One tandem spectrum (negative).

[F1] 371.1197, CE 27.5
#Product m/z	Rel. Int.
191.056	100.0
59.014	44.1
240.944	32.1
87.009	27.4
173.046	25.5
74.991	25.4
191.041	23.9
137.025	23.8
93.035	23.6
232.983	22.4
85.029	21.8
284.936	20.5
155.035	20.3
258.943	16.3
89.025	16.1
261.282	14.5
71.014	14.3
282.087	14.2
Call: The ion is C13H23O12-. (p = 0.95).
Annotated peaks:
- 59.014 C2H3O2-
- 71.014 C3H3O2-
- 85.029 C4H5O2-
- 87.009 C3H3O3-
- 89.025 C3H5O3-
- 93.035 C6H5O-
- 137.025 C7H5O3-
- 155.035 C7H7O4-
- 173.046 C7H9O5- (loss of C6H14O7)
- 191.056 C7H11O6- (loss of C6H12O6)
Chance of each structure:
- Neohesperidose, CC1OC(OC2C(O)OC(CO)C(O)C2O)C(O)C(O)C1O as [M+HCOO]-, p=0.30
- Robinose, CC1OC(OCC2OC(O)C(O)C(O)C2O)C(O)C(O)C1O as [M+HCOO]-, p=0.20
- CC(O)C(O)C(OC1OC(CO)C(O)C(O)C1O)C(O)C(O)C(=O)O as [M-H]-, p=0.04
- CC(O)(C(=O)O)C(O)C(OC1OC(CO)C(O)C(O)C1O)C(O)CO as [M-H]-, p=0.04
- none of these, p=0.42

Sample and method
Source given for the study: Stachyurus yunnanensis
Instrument: Q Exactive
Dataset: Reference metabolome of Stachyurus yunnanensis, several tissues, redundant spectra removed
